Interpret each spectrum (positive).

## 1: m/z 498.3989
m/z: 89.060 h: 100 annotation: C4H9O2+; m/z: 133.086 h: 60 annotation: C6H13O3+; m/z: 177.112 h: 18 annotation: C8H17O4+; m/z: 85.101 h: 17 annotation: C6H13+; m/z: 327.201 h: 13 annotation: C14H31O8+; m/z: 87.044 h: 13 annotation: C4H7O2+; m/z: 90.977 h: 13; m/z: 481.373 h: 11 annotation: C25H53O8+ (NH3 lost); m/z: 226.952 h: 11; m/z: 158.964 h: 11; m/z: 243.232 h: 5 annotation: C15H31O2+; m/z: 287.258 h: 5; m/z: 90.063 h: 5; m/z: 117.091 h: 5 annotation: C6H13O2+; m/z: 155.180 h: 4 annotation: C11H23+; m/z: 134.089 h: 4; m/z: 482.376 h: 4; m/z: 97.101 h: 4; m/z: 239.149 h: 3; m/z: 99.117 h: 3; m/z: 283.174 h: 3; m/z: 221.138 h: 3; m/z: 447.346 h: 3; m/z: 101.071 h: 2; m/z: 83.086 h: 2; m/z: 328.205 h: 2; m/z: 107.070 h: 2; m/z: 199.206 h: 2
Which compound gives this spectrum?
Tentatively CCCCCCCCCCCOCCOCCOCCOCCOCCOCCOCCO or a related isomer (C25H52O8, [M+NH4]+). Estimated probability 0.55. Retention time: 637 s.
Chance of each structure for C25H52O8 [M+NH4]+: CCCCCCCCCCCOCCOCCOCCOCCOCCOCCOCCO: 0.55; other: 0.45

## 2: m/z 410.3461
m/z: 89.060 h: 100; m/z: 133.086 h: 55; m/z: 239.149 h: 25 annotation: C10H23O6+; m/z: 85.101 h: 19 annotation: C6H13+; m/z: 393.321 h: 17 annotation: C21H45O6+ (NH3 lost); m/z: 177.112 h: 10; m/z: 394.325 h: 6; m/z: 90.063 h: 5; m/z: 134.089 h: 4; m/z: 151.097 h: 4 annotation: C6H15O4+; m/z: 240.153 h: 4; m/z: 243.232 h: 4; m/z: 195.123 h: 3; m/z: 97.101 h: 3; m/z: 99.117 h: 2; m/z: 155.180 h: 2; m/z: 107.070 h: 2
What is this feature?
Tentatively 2-[2-[2-[2-(2-undecoxyethoxy)ethoxy]ethoxy]ethoxy]ethanol, CCCCCCCCCCCOCCOCCOCCOCCOCCO or a related isomer (C21H44O6, [M+NH4]+). Likely class: Organooxygen compounds. Estimated probability 0.66. Retention time: 637 s.
Chance of each structure for C21H44O6 [M+NH4]+: 2-[2-[2-[2-(2-undecoxyethoxy)ethoxy]ethoxy]ethoxy]ethanol, CCCCCCCCCCCOCCOCCOCCOCCOCCO: 0.66; CC(C)CCCCCCCCOCCOCCOCCOCCOCCO: 0.05; other: 0.29

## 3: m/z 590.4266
m/z: 89.060 h: 100; m/z: 133.086 h: 69; m/z: 291.231 h: 34 annotation: C19H31O2+; m/z: 121.065 h: 26 annotation: C8H9O+; m/z: 85.101 h: 22 annotation: C6H13+; m/z: 247.206 h: 22 annotation: C17H27O+; m/z: 177.112 h: 20; m/z: 165.091 h: 18 annotation: C10H13O2+; m/z: 87.044 h: 14 annotation: C4H7O2+; m/z: 573.400 h: 12 annotation: C31H57O9+ (NH3 lost); m/z: 147.080 h: 11 annotation: C10H11O+; m/z: 149.096 h: 8 annotation: C10H13O+; m/z: 292.235 h: 8; m/z: 447.259 h: 7 annotation: C22H39O9+; m/z: 209.117 h: 6 annotation: C12H17O3+; m/z: 335.258 h: 6; m/z: 131.070 h: 5 annotation: C6H11O3+; m/z: 574.403 h: 5; m/z: 135.080 h: 5 annotation: C9H11O+; m/z: 90.063 h: 5; m/z: 248.209 h: 4; m/z: 163.112 h: 4 annotation: C11H15O+; m/z: 134.089 h: 4; m/z: 447.347 h: 4; m/z: 221.138 h: 4; m/z: 93.070 h: 4; m/z: 191.107 h: 3; m/z: 273.222 h: 3
Which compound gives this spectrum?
Tentatively CCCCCCCCCc1ccc(OCCOCCOCCOCCOCCOCCOCCOCCO)cc1 or a related isomer (C31H56O9, [M+NH4]+). Estimated probability 0.52. Retention time: 640 s.
Chance of each structure for C31H56O9 [M+NH4]+: CCCCCCCCCc1ccc(OCCOCCOCCOCCOCCOCCOCCOCCO)cc1: 0.30; CCCCCCC(C)(C)c1ccc(OCCOCCOCCOCCOCCOCCOCCOCCO)cc1: 0.20; other: 0.50

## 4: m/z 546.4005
m/z: 89.060 h: 100; m/z: 133.086 h: 70; m/z: 121.065 h: 35 annotation: C8H9O+; m/z: 291.231 h: 34 annotation: C19H31O2+; m/z: 247.206 h: 24 annotation: C17H27O+; m/z: 165.091 h: 24 annotation: C10H13O2+; m/z: 177.112 h: 21; m/z: 85.101 h: 21 annotation: C6H13+; m/z: 403.233 h: 18 annotation: C20H35O8+; m/z: 529.374 h: 15 annotation: C29H53O8+ (NH3 lost); m/z: 147.081 h: 11 annotation: C10H11O+; m/z: 209.117 h: 11 annotation: C12H17O3+; m/z: 87.044 h: 11 annotation: C4H7O2+; m/z: 335.258 h: 8; m/z: 292.235 h: 8; m/z: 530.377 h: 7; m/z: 149.096 h: 6 annotation: C10H13O+; m/z: 163.112 h: 5 annotation: C11H15O+; m/z: 248.209 h: 4; m/z: 404.236 h: 4; m/z: 134.089 h: 4; m/z: 93.070 h: 4; m/z: 135.080 h: 4; m/z: 191.107 h: 4; m/z: 131.070 h: 4; m/z: 90.063 h: 3; m/z: 122.068 h: 3; m/z: 315.180 h: 3
What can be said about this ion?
Tentatively CCCCCCCCCc1ccc(OCCOCCOCCOCCOCCOCCOCCO)cc1 or a related isomer (C29H52O8, [M+NH4]+). Likely class: Benzene and substituted derivatives. Estimated probability 0.52. Retention time: 640 s.
Chance of each structure for C29H52O8 [M+NH4]+: CCCCCCCCCc1ccc(OCCOCCOCCOCCOCCOCCOCCO)cc1: 0.22; CCCCCCC(C)(C)c1ccc(OCCOCCOCCOCCOCCOCCOCCO)cc1: 0.18; other: 0.60

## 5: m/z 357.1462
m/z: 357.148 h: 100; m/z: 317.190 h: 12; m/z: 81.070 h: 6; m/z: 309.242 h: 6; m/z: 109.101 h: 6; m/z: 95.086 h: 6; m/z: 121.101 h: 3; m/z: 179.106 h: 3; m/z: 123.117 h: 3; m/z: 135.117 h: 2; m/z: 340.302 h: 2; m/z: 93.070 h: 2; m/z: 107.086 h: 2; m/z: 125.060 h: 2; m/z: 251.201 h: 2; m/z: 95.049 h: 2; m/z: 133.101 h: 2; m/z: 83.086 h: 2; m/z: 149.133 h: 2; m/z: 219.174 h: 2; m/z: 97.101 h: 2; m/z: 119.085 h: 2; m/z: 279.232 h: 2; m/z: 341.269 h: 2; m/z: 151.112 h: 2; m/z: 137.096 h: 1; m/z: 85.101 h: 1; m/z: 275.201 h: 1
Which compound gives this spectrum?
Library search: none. No confident formula. Low-mass fragments fit 151.112 C10H15O+, 149.133 C11H17+, 135.117 C10H15+, 133.101 C10H13+, 125.060 C7H9O2+, 123.117 C9H15+, 121.101 C9H13+, 119.085 C9H11+, 109.101 C8H13+, 107.086 C8H11+, 97.101 C7H13+, 95.086 C7H11+, 95.049 C6H7O+, 93.070 C7H9+, 85.101 C6H13+, 83.086 C6H11+, 81.070 C6H9+. Retention time: 639 s.

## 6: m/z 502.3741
m/z: 89.060 h: 100; m/z: 133.086 h: 68; m/z: 121.065 h: 52 annotation: C8H9O+; m/z: 359.207 h: 42 annotation: C18H31O7+; m/z: 165.091 h: 39 annotation: C10H13O2+; m/z: 291.231 h: 31; m/z: 85.101 h: 24 annotation: C6H13+; m/z: 247.206 h: 22 annotation: C17H27O+; m/z: 485.348 h: 20 annotation: C27H49O7+ (NH3 lost); m/z: 177.112 h: 17; m/z: 209.117 h: 14 annotation: C12H17O3+; m/z: 147.081 h: 12 annotation: C10H11O+; m/z: 360.210 h: 10; m/z: 292.235 h: 8; m/z: 486.351 h: 8; m/z: 87.044 h: 7 annotation: C4H7O2+; m/z: 93.070 h: 6 annotation: C7H9+; m/z: 149.096 h: 5 annotation: C10H13O+; m/z: 271.154 h: 5 annotation: C14H23O5+; m/z: 134.089 h: 5; m/z: 122.068 h: 5; m/z: 90.063 h: 4; m/z: 163.112 h: 4 annotation: C11H15O+; m/z: 248.209 h: 4; m/z: 135.080 h: 4 annotation: C9H11O+; m/z: 166.095 h: 4; m/z: 335.259 h: 4; m/z: 447.347 h: 3
Identity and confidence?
Tentatively CCCCCCCCCc1ccc(OCCOCCOCCOCCOCCOCCO)cc1 or a related isomer (C27H48O7, [M+NH4]+). Likely class: Benzene and substituted derivatives. Estimated probability 0.51. Retention time: 641 s.
Chance of each structure for C27H48O7 [M+NH4]+: CCCCCCC(C)(C)c1ccc(OCCOCCOCCOCCOCCOCCO)cc1: 0.21; CCCCCCCCCc1ccc(OCCOCCOCCOCCOCCOCCO)cc1: 0.14; other: 0.65

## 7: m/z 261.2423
m/z: 89.060 h: 100; m/z: 107.070 h: 72 annotation: C4H11O3+; m/z: 85.101 h: 34 annotation: C6H13+; m/z: 105.070 h: 12; m/z: 107.085 h: 11 annotation: C8H11+; m/z: 81.070 h: 11 annotation: C6H9+; m/z: 203.179 h: 7; m/z: 159.117 h: 7; m/z: 131.085 h: 7; m/z: 119.086 h: 7; m/z: 243.173 h: 6; m/z: 95.086 h: 6 annotation: C7H11+; m/z: 145.102 h: 6; m/z: 93.070 h: 6 annotation: C7H9+; m/z: 109.101 h: 6 annotation: C8H13+; m/z: 261.243 h: 5 annotation: precursor; m/z: 121.101 h: 5 annotation: C9H13+; m/z: 133.101 h: 5; m/z: 201.163 h: 5; m/z: 221.190 h: 5; m/z: 173.132 h: 5; m/z: 147.117 h: 5; m/z: 83.086 h: 5 annotation: C6H11+; m/z: 95.049 h: 5; m/z: 185.029 h: 4; m/z: 173.095 h: 4; m/z: 215.179 h: 4; m/z: 97.065 h: 4 annotation: C6H9O+
Annotation?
Tentatively 2-(2-undecoxyethoxy)ethanol, CCCCCCCCCCCOCCOCCO or a related isomer (C15H32O3, [M+H]+). Estimated probability 0.50. Retention time: 641 s.
Chance of each structure for C15H32O3 [M+H]+: 2-(2-undecoxyethoxy)ethanol, CCCCCCCCCCCOCCOCCO: 0.24; other: 0.76

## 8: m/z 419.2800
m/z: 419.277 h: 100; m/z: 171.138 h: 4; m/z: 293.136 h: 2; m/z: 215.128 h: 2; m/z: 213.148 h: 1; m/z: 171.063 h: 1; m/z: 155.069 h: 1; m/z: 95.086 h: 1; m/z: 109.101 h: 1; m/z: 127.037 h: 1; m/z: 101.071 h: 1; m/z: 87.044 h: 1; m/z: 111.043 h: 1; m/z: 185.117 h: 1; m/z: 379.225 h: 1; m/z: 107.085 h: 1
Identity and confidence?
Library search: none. No confident formula. Low-mass fragments fit 109.101 C8H13+, 107.085 C8H11+, 101.071 C4H9N2O+, 95.086 C7H11+, 87.044 C4H7O2+. Retention time: 640 s.

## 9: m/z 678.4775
m/z: 89.060 h: 100 annotation: C4H9O2+; m/z: 133.086 h: 75 annotation: C6H13O3+; m/z: 291.231 h: 26 annotation: C19H31O2+; m/z: 87.044 h: 23 annotation: C4H7O2+; m/z: 177.113 h: 22 annotation: C8H17O4+; m/z: 247.205 h: 20 annotation: C17H27O+; m/z: 85.101 h: 19 annotation: C6H13+; m/z: 121.065 h: 18 annotation: C8H9O+; m/z: 147.080 h: 14 annotation: C10H11O+; m/z: 165.091 h: 11 annotation: C10H13O2+; m/z: 149.096 h: 11 annotation: C10H13O+; m/z: 327.250 h: 10; m/z: 131.070 h: 9 annotation: C6H11O3+; m/z: 292.235 h: 8; m/z: 135.081 h: 7 annotation: C9H11O+; m/z: 661.451 h: 7 annotation: C35H65O11+ (NH3 lost); m/z: 357.146 h: 6; m/z: 163.112 h: 6 annotation: C11H15O+; m/z: 447.346 h: 6; m/z: 335.258 h: 6 annotation: C21H35O3+; m/z: 175.097 h: 6 annotation: C8H15O4+; m/z: 90.063 h: 4; m/z: 209.117 h: 4; m/z: 191.107 h: 4; m/z: 662.455 h: 4; m/z: 134.089 h: 3; m/z: 273.221 h: 3; m/z: 107.086 h: 3
What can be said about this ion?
Tentatively CCCCCCCCCc1ccc(OCCOCCOCCOCCOCCOCCOCCOCCOCCOCCO)cc1 or a related isomer (C35H64O11, [M+NH4]+). Likely class: Phenol ethers. Estimated probability 0.52. Retention time: 638 s.
Chance of each structure for C35H64O11 [M+NH4]+: CCCCCCCCCc1ccc(OCCOCCOCCOCCOCCOCCOCCOCCOCCOCCO)cc1: 0.18; CCCCCCC(C)(C)c1ccc(OCCOCCOCCOCCOCCOCCOCCOCCOCCOCCO)cc1: 0.14; CC(C)CC(C)CC(C)c1ccc(OCCOCCOCCOCCOCCOCCOCCOCCOCCOCCO)cc1: 0.06; other: 0.62

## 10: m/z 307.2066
m/z: 307.208 h: 100 annotation: precursor; m/z: 257.226 h: 6; m/z: 95.086 h: 4 annotation: C7H11+; m/z: 81.070 h: 4 annotation: C6H9+; m/z: 121.101 h: 4 annotation: C9H13+; m/z: 275.200 h: 4; m/z: 161.133 h: 4 annotation: C12H17+; m/z: 149.133 h: 3 annotation: C11H17+; m/z: 135.117 h: 3 annotation: C10H15+; m/z: 109.101 h: 3 annotation: C8H13+; m/z: 147.117 h: 3 annotation: C11H15+; m/z: 107.085 h: 3 annotation: C8H11+; m/z: 93.070 h: 3 annotation: C7H9+; m/z: 133.101 h: 3 annotation: C10H13+; m/z: 91.054 h: 3 annotation: C7H7+; m/z: 290.247 h: 2; m/z: 247.206 h: 2; m/z: 119.086 h: 2 annotation: C9H11+; m/z: 175.149 h: 2; m/z: 159.117 h: 2; m/z: 105.070 h: 2 annotation: C8H9+; m/z: 258.229 h: 2; m/z: 201.164 h: 2; m/z: 163.148 h: 2 annotation: C12H19+; m/z: 187.149 h: 2; m/z: 173.132 h: 2; m/z: 145.101 h: 2; m/z: 131.085 h: 2
What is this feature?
Likely formula C17H32OS ([M+Na]+, ion C17H32NaOS+). This ion alone may not settle the call. Estimated probability 0.81. Retention time: 642 s.

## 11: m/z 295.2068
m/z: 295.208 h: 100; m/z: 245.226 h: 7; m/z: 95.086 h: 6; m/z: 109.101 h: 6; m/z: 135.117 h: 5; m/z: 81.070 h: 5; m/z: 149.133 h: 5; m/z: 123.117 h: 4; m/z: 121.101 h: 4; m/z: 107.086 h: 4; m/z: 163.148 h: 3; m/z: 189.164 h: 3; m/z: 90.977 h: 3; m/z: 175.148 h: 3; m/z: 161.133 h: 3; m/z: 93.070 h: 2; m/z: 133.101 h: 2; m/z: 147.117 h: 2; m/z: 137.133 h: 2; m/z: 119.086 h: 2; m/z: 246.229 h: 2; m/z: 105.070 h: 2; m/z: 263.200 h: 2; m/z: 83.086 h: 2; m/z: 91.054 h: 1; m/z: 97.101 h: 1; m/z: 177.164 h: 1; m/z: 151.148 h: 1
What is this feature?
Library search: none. No confident formula. Low-mass fragments fit 163.148 C12H19+, 161.133 C12H17+, 151.148 C11H19+, 149.133 C11H17+, 147.117 C11H15+, 137.133 C10H17+, 135.117 C10H15+, 133.101 C10H13+, 123.117 C9H15+, 121.101 C9H13+, 119.086 C9H11+, 109.101 C8H13+, 107.086 C8H11+, 105.070 C8H9+, 97.101 C7H13+, 95.086 C7H11+, 93.070 C7H9+, 91.054 C7H7+, 83.086 C6H11+, 81.070 C6H9+. Retention time: 635 s.

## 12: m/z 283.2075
m/z: 283.208 h: 100 annotation: precursor; m/z: 242.284 h: 14; m/z: 95.086 h: 11 annotation: C7H11+; m/z: 109.101 h: 10 annotation: C8H13+; m/z: 81.070 h: 10 annotation: C6H9+; m/z: 233.227 h: 9 annotation: C17H29+ (H2OS lost); m/z: 123.117 h: 8 annotation: C9H15+; m/z: 135.117 h: 6 annotation: C10H15+; m/z: 163.148 h: 6 annotation: C12H19+; m/z: 121.101 h: 5 annotation: C9H13+; m/z: 149.133 h: 5 annotation: C11H17+; m/z: 137.132 h: 5 annotation: C10H17+; m/z: 107.086 h: 4 annotation: C8H11+; m/z: 243.288 h: 4; m/z: 83.086 h: 4 annotation: C6H11+; m/z: 177.164 h: 3 annotation: C13H21+; m/z: 97.101 h: 3 annotation: C7H13+; m/z: 93.070 h: 3 annotation: C7H9+; m/z: 77.006 h: 3 annotation: C2H5OS+; m/z: 151.148 h: 2 annotation: C11H19+; m/z: 85.101 h: 2 annotation: C6H13+; m/z: 111.117 h: 2 annotation: C8H15+; m/z: 234.230 h: 2; m/z: 91.021 h: 2 annotation: C3H7OS+; m/z: 191.180 h: 2 annotation: C14H23+ (C3H8OS lost); m/z: 119.086 h: 1 annotation: C9H11+; m/z: 116.034 h: 1; m/z: 105.070 h: 1 annotation: C8H9+
Best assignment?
Ion formula probably C17H31OS+. Estimated probability 0.61. Retention time: 635 s.

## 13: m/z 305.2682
m/z: 89.060 h: 100; m/z: 151.097 h: 47 annotation: C6H15O4+; m/z: 85.101 h: 16 annotation: C6H13+; m/z: 133.086 h: 13; m/z: 107.070 h: 6 annotation: C4H11O3+; m/z: 90.063 h: 5; m/z: 152.100 h: 4
Which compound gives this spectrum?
Tentatively 2-[2-(2-undecoxyethoxy)ethoxy]ethanol, CCCCCCCCCCCOCCOCCOCCO or a related isomer (C17H36O4, [M+H]+). Estimated probability 0.68. Retention time: 636 s.
Chance of each structure for C17H36O4 [M+H]+: 2-[2-(2-undecoxyethoxy)ethoxy]ethanol, CCCCCCCCCCCOCCOCCOCCO: 0.68; 2-[2-[2-(2-methyldecoxy)ethoxy]ethoxy]ethanol, CCCCCCCCC(C)COCCOCCOCCO: 0.04; other: 0.28

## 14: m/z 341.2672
m/z: 341.267 h: 100 annotation: precursor; m/z: 95.086 h: 2 annotation: C7H11+; m/z: 109.101 h: 2 annotation: C8H13+; m/z: 81.070 h: 2 annotation: C6H9+; m/z: 301.213 h: 1; m/z: 107.085 h: 1 annotation: C8H11+; m/z: 297.223 h: 1; m/z: 121.101 h: 1 annotation: C9H13+; m/z: 198.185 h: 1; m/z: 135.117 h: 1 annotation: C10H15+; m/z: 83.086 h: 1 annotation: C6H11+; m/z: 123.117 h: 1 annotation: C9H15+; m/z: 307.263 h: 1; m/z: 93.070 h: 1 annotation: C7H9+; m/z: 133.101 h: 1 annotation: C10H13+; m/z: 214.181 h: 1; m/z: 97.101 h: 1 annotation: C7H13+; m/z: 147.117 h: 1 annotation: C11H15+; m/z: 119.086 h: 1 annotation: C9H11+; m/z: 105.070 h: 1 annotation: C8H9+; m/z: 296.294 h: 1; m/z: 149.132 h: 1 annotation: C11H17+; m/z: 161.133 h: 1 annotation: C12H17+; m/z: 85.065 h: 1 annotation: C5H9O+; m/z: 137.096 h: 1 annotation: C9H13O+; m/z: 163.148 h: 1 annotation: C12H19+; m/z: 95.049 h: 1 annotation: C6H7O+; m/z: 175.148 h: 1 annotation: C13H19+
Identity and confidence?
The ion is C20H37O4+. A better scan would help confirm this. Estimated probability 0.95. Retention time: 640 s.

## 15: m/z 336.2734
m/z: 103.039 h: 100 annotation: C4H7O3+; m/z: 103.075 h: 89 annotation: C5H11O2+; m/z: 87.044 h: 62 annotation: C4H7O2+; m/z: 119.070 h: 55 annotation: C5H11O3+; m/z: 89.060 h: 45; m/z: 107.070 h: 39 annotation: C4H11O3+; m/z: 85.101 h: 39 annotation: C6H13+; m/z: 151.097 h: 36 annotation: C6H15O4+; m/z: 147.065 h: 30 annotation: C6H11O4+; m/z: 165.076 h: 27 annotation: C6H13O5+; m/z: 295.208 h: 16; m/z: 133.086 h: 7; m/z: 319.283 h: 6; m/z: 104.079 h: 5; m/z: 109.101 h: 5 annotation: C8H13+; m/z: 81.070 h: 5 annotation: C6H9+; m/z: 99.117 h: 5 annotation: C7H15+; m/z: 199.169 h: 4; m/z: 95.086 h: 4 annotation: C7H11+; m/z: 104.042 h: 4; m/z: 296.212 h: 4; m/z: 319.248 h: 4 annotation: C17H35O5+ (NH3 lost); m/z: 120.074 h: 3; m/z: 152.100 h: 3; m/z: 273.242 h: 3; m/z: 121.101 h: 3; m/z: 97.101 h: 3; m/z: 90.063 h: 3
What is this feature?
Likely formula C17H34O5 ([M+NH4]+, ion C17H38NO5+). Estimated probability 0.87. Retention time: 635 s.
Chance of each structure for C17H34O5 [M+NH4]+: 2-[2-(2-undecoxyethoxy)ethoxy]acetic acid, CCCCCCCCCCCOCCOCCOCC(=O)O: 0.43; other: 0.57

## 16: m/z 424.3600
m/z: 357.147 h: 100; m/z: 89.060 h: 48; m/z: 133.086 h: 36; m/z: 239.149 h: 23 annotation: C10H23O6+; m/z: 85.101 h: 15 annotation: C6H13+; m/z: 407.338 h: 13 annotation: C22H47O6+ (NH3 lost); m/z: 177.112 h: 6; m/z: 408.340 h: 4; m/z: 151.097 h: 3; m/z: 240.153 h: 3; m/z: 103.075 h: 3; m/z: 97.101 h: 3; m/z: 99.117 h: 2; m/z: 134.089 h: 2; m/z: 111.117 h: 2; m/z: 195.122 h: 2; m/z: 83.086 h: 2; m/z: 90.063 h: 2
What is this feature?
The ion is C22H50NO6+. Likely class: Organooxygen compounds. Estimated probability 0.99. Retention time: 640 s.

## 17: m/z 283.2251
m/z: 283.226 h: 100 annotation: precursor; m/z: 242.284 h: 8; m/z: 95.086 h: 5 annotation: C7H11+; m/z: 81.070 h: 4 annotation: C6H9+; m/z: 109.101 h: 4 annotation: C8H13+; m/z: 121.101 h: 4 annotation: C9H13+; m/z: 149.133 h: 3 annotation: C11H17+; m/z: 233.226 h: 3; m/z: 135.117 h: 3 annotation: C10H15+; m/z: 123.117 h: 3 annotation: C9H15+; m/z: 83.086 h: 3 annotation: C6H11+; m/z: 243.288 h: 3; m/z: 107.086 h: 2 annotation: C8H11+; m/z: 97.101 h: 2 annotation: C7H13+; m/z: 163.148 h: 2 annotation: C12H19+; m/z: 137.132 h: 2 annotation: C10H17+; m/z: 177.164 h: 2 annotation: C13H21+; m/z: 85.101 h: 2 annotation: C6H13+; m/z: 93.070 h: 2 annotation: C7H9+; m/z: 247.242 h: 1; m/z: 111.117 h: 1 annotation: C8H15+; m/z: 151.148 h: 1 annotation: C11H19+; m/z: 125.096 h: 1 annotation: C8H13O+; m/z: 266.191 h: 1; m/z: 139.112 h: 1 annotation: C9H15O+; m/z: 97.065 h: 1 annotation: C6H9O+; m/z: 111.081 h: 1 annotation: C7H11O+; m/z: 77.006 h: 1
What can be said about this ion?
Likely formula C15H32O3 ([M+Na]+, ion C15H32NaO3+). This ion alone may not settle the call. Estimated probability 0.90. Retention time: 640 s.

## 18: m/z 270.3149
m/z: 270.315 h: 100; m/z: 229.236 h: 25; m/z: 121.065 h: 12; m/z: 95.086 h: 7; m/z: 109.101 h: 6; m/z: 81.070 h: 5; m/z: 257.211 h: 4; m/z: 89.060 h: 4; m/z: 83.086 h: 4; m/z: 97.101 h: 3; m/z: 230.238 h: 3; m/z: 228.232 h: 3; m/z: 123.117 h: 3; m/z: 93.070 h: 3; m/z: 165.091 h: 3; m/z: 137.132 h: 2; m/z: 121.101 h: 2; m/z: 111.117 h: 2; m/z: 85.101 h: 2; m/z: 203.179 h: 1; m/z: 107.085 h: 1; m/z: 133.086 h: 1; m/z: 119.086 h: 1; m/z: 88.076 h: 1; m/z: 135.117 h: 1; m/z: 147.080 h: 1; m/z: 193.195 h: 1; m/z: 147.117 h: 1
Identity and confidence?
Ion formula probably C18H40N+. A better scan would help confirm this. Retention time: 642 s.

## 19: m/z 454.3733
m/z: 89.060 h: 100 annotation: C4H9O2+; m/z: 133.086 h: 51 annotation: C6H13O3+; m/z: 283.175 h: 18 annotation: C12H27O7+; m/z: 177.112 h: 17 annotation: C8H17O4+; m/z: 85.101 h: 17 annotation: C6H13+; m/z: 437.347 h: 15 annotation: C23H49O7+ (NH3 lost); m/z: 438.351 h: 6; m/z: 243.232 h: 5 annotation: C15H31O2+; m/z: 90.063 h: 5; m/z: 134.089 h: 4; m/z: 97.101 h: 3; m/z: 195.123 h: 3; m/z: 117.091 h: 3; m/z: 99.117 h: 3; m/z: 155.179 h: 3; m/z: 287.258 h: 3; m/z: 239.149 h: 3; m/z: 447.347 h: 3; m/z: 284.178 h: 2; m/z: 87.044 h: 2
Which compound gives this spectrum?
Tentatively CCCCCCCCCCCOCCOCCOCCOCCOCCOCCO or a related isomer (C23H48O7, [M+NH4]+). Likely class: Organooxygen compounds. Estimated probability 0.66. Retention time: 637 s.
Chance of each structure for C23H48O7 [M+NH4]+: CCCCCCCCCCCOCCOCCOCCOCCOCCOCCO: 0.66; other: 0.34

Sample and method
Source given for the study: environmental samples
Instrument: Q Exactive
Study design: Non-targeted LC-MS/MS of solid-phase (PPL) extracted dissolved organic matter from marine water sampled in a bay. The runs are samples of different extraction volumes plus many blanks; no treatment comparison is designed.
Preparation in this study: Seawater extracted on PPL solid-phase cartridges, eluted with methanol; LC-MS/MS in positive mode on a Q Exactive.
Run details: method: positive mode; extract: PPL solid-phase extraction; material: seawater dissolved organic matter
Dataset: Marine DOM Hawaii K-Bay Survey
Repository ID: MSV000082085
